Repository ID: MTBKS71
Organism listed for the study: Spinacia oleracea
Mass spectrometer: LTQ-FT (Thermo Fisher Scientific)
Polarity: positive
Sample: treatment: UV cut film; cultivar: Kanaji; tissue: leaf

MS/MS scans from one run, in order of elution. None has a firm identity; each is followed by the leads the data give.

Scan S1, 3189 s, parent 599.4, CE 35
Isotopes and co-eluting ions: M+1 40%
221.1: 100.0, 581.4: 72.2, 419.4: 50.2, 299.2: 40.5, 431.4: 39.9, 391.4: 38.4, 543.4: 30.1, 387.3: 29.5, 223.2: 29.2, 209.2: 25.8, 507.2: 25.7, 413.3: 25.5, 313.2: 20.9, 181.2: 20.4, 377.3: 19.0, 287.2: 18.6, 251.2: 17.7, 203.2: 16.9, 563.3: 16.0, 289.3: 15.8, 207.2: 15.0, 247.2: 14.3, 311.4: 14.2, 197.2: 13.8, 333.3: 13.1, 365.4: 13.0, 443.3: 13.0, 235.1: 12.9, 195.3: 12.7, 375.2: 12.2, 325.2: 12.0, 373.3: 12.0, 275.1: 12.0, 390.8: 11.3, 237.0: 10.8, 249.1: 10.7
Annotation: Tentative composition C40H55O4+. This spectrum alone may not be enough to confirm it.

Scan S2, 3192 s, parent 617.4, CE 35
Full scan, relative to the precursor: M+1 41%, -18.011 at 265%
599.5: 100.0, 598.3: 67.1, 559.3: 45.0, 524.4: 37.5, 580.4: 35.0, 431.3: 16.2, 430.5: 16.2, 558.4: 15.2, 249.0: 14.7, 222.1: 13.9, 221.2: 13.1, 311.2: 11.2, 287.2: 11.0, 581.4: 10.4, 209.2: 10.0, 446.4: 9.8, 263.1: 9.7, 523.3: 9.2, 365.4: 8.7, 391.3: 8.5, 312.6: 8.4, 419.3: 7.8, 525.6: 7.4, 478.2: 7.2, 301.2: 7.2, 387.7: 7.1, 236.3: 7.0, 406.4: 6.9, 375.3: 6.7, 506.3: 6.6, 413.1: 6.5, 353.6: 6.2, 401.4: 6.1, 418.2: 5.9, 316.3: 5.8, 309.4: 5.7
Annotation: Tentative composition C40H57O5+. This spectrum alone may not be enough to confirm it.

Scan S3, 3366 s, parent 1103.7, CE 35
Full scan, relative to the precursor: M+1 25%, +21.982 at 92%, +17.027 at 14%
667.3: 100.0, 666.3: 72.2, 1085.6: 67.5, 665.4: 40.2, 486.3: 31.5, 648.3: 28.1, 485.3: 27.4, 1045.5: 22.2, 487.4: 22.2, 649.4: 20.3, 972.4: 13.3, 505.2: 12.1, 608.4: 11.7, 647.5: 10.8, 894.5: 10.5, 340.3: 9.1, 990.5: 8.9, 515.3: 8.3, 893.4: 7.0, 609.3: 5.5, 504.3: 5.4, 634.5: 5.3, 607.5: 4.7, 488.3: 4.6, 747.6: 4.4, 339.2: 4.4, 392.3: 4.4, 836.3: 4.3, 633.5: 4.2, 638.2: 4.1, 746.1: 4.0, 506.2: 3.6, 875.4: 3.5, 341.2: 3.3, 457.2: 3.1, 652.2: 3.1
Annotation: Tentatively Aureobasidin A, CCC(C)C1NC(=O)C2CCCN2C(=O)C(Cc2ccccc2)N(C)C(=O)C(Cc2ccccc2)NC(=O)C(C(C)C)N(C)C(=O)C(C(C)CC)OC(=O)C(C(C)(C)O)N(C)C(=O)C(CC(C)C)NC(=O)C(C(C)C)N(C)C1=O or a related isomer (C60H92N8O11, [M+H]+). The selected precursor is its M+2 isotope peak. Confidence 0.52.
